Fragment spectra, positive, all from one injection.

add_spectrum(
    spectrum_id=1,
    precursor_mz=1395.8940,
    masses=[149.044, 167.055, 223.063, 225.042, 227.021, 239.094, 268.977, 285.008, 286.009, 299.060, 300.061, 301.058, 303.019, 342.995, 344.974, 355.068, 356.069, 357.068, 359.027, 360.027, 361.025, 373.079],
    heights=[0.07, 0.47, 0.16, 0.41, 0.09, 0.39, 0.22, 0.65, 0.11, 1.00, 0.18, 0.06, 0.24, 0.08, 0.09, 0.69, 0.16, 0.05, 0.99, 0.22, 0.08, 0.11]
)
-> Likely siloxane background ion. Eluted at 13.9 min.

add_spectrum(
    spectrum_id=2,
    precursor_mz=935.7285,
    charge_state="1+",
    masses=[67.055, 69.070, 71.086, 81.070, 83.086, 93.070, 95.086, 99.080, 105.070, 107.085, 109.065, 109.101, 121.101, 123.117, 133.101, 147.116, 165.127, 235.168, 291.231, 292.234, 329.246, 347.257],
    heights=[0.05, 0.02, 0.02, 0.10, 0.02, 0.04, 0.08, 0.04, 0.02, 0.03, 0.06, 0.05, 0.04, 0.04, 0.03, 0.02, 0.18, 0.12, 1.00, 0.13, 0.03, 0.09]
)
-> Small ions: 109.065 C7H9O+, 95.086 C7H11+, 81.070 C6H9+. Eluted at 10.0 min.

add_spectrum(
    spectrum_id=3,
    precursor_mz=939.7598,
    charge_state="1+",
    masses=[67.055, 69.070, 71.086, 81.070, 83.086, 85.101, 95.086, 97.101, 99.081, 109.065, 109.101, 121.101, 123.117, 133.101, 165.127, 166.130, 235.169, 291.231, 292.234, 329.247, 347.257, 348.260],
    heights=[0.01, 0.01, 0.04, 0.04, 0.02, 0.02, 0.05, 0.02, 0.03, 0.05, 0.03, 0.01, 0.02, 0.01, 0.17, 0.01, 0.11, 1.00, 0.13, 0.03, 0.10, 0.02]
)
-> Small ions: 165.127 C11H17O+, 95.086 C7H11+. Eluted at 10.8 min.

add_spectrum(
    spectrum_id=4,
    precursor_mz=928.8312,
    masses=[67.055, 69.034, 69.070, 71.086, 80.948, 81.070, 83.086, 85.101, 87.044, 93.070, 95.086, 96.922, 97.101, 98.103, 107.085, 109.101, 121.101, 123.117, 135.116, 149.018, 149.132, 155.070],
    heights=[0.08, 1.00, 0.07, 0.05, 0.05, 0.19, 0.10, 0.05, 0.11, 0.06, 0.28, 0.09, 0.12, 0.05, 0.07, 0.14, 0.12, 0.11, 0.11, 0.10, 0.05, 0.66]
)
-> Best ion formula, uncertain: C59H110NO6+. Eluted at 11.3 min.
Assigned peaks: 155.070 C8H11O3+; 149.132 C11H17+; 135.116 C10H15+; 109.101 C8H13+; 107.085 C8H11+; 97.101 C7H13+; 95.086 C7H11+; 93.070 C7H9+; 87.044 C4H7O2+; 85.101 C6H13+; 83.086 C6H11+; 81.070 C6H9+; 71.086 C5H11+; 69.070 C5H9+; 69.034 C4H5O+; 67.055 C5H7+

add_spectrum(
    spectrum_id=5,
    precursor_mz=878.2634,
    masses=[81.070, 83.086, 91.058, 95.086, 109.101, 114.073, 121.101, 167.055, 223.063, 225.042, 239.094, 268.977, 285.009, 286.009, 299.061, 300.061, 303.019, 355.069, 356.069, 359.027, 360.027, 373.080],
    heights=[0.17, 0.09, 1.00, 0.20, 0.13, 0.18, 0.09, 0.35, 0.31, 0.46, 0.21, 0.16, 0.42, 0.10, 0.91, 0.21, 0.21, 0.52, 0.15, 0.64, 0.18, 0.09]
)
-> Likely siloxane background ion. Eluted at 11.0 min.

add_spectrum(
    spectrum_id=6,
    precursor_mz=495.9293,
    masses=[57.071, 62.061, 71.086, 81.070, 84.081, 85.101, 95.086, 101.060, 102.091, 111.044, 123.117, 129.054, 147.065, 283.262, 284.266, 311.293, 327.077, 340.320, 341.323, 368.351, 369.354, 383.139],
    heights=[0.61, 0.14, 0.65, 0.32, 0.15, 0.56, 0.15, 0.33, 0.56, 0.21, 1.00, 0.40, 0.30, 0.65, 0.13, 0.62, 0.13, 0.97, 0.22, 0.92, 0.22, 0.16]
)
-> Small ions: 129.054 C6H9O3+, 111.044 C6H7O2+, 102.091 C5H12NO+, 101.060 C5H9O2+, 95.086 C7H11+, 85.101 C6H13+, 84.081 C5H10N+, 81.070 C6H9+, 71.086 C5H11+. Eluted at 10.6 min.

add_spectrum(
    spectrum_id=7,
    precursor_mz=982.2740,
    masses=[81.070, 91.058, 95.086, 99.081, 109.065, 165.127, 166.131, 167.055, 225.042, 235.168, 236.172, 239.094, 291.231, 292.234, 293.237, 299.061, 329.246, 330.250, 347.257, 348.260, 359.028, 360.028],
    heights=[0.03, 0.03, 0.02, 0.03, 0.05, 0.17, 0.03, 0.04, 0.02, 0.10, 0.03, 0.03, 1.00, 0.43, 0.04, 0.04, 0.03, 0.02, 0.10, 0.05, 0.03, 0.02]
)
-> Small ions: 165.127 C11H17O+, 109.065 C7H9O+. Eluted at 9.8 min.

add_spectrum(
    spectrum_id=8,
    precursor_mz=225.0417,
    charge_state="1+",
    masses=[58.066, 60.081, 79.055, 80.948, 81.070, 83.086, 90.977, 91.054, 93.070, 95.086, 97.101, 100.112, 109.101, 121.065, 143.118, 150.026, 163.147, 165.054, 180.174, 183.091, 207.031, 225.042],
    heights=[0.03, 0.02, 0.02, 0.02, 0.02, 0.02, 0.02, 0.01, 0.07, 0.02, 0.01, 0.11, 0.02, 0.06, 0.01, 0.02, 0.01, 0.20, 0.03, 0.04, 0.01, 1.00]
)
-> Small ions: 121.065 C8H9O+, 93.070 C7H9+, 91.054 C7H7+, 83.086 C6H11+, 81.070 C6H9+, 79.055 C6H7+. Eluted at 10.5 min.

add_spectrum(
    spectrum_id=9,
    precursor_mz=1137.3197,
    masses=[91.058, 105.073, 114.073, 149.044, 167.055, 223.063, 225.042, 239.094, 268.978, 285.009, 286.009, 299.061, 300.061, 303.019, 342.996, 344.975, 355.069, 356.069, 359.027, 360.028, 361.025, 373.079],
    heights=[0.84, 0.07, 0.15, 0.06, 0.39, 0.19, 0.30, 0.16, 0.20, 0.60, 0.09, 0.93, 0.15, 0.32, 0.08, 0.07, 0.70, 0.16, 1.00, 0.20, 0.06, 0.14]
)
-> Likely siloxane background ion. Eluted at 11.2 min.

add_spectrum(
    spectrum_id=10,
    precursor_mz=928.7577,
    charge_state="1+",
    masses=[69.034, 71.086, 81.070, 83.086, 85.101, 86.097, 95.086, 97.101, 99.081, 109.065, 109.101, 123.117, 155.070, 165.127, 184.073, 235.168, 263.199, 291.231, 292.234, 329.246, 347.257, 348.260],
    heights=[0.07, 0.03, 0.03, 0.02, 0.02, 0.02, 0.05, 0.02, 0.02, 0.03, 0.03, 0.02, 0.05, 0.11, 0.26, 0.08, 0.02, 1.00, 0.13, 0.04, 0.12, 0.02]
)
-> Small ions: 165.127 C11H17O+, 95.086 C7H11+, 69.034 C4H5O+. Eluted at 10.3 min.

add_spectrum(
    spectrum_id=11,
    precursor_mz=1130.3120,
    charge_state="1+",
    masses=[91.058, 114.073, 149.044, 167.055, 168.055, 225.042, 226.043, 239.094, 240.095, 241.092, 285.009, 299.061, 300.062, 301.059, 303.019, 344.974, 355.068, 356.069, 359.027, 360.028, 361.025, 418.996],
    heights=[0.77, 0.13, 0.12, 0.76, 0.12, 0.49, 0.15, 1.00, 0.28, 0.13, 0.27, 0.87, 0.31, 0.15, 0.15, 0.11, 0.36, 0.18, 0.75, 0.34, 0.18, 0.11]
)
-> Likely siloxane background ion. Eluted at 10.7 min.

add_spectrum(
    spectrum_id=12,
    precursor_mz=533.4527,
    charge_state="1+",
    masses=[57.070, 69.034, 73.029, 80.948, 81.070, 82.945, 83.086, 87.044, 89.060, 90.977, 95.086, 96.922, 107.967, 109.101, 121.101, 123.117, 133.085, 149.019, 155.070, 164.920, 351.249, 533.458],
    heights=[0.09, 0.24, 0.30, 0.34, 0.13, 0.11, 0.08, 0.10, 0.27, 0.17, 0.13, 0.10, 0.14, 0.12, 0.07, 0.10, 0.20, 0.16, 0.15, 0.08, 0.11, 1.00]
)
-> Small ions: 133.085 C6H13O3+, 109.101 C8H13+, 95.086 C7H11+, 89.060 C4H9O2+, 87.044 C4H7O2+, 83.086 C6H11+, 81.070 C6H9+, 73.029 C3H5O2+, 69.034 C4H5O+, 57.070 C4H9+. Eluted at 10.1 min.

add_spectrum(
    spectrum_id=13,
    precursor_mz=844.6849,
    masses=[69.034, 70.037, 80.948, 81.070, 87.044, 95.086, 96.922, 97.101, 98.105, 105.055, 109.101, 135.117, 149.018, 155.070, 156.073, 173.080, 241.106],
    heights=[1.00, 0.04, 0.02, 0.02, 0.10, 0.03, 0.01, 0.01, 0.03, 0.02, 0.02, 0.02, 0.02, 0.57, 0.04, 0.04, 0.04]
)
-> Small ions: 155.070 C8H11O3+, 87.044 C4H7O2+, 69.034 C4H5O+. Eluted at 11.3 min.

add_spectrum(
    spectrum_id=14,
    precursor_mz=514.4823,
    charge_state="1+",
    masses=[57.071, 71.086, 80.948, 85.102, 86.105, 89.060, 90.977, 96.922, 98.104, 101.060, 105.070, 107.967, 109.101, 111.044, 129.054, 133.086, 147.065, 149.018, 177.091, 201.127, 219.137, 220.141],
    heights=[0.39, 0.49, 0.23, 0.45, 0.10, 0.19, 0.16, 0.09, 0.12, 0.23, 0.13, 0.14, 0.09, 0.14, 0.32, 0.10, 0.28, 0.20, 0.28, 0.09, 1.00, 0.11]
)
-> Formula candidates: C31H64NO4+, score 0.52. Under C31H64NO4+: main product ions: 147.065 C6H11O4+, 129.054 C6H9O3+, 111.044 C6H7O2+, 109.101 C8H13+, 105.070 C8H9+, 101.060 C5H9O2+, 85.102 C6H13+, 71.086 C5H11+, 57.071 C4H9+. Eluted at 11.0 min.

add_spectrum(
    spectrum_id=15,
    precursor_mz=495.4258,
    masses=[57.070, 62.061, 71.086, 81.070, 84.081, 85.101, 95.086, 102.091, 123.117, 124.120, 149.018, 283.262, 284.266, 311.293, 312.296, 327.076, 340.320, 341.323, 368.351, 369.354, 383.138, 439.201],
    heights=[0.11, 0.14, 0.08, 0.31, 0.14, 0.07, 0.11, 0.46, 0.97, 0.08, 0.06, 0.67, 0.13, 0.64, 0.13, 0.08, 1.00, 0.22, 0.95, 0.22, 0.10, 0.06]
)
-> Small ions: 102.091 C5H12NO+, 95.086 C7H11+, 85.101 C6H13+, 84.081 C5H10N+, 81.070 C6H9+, 71.086 C5H11+. Formula candidates: C28H55N4O3+, score 0.10. Eluted at 10.6 min.

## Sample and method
Instrument: Q Exactive Plus
Run type: pooled QC
Data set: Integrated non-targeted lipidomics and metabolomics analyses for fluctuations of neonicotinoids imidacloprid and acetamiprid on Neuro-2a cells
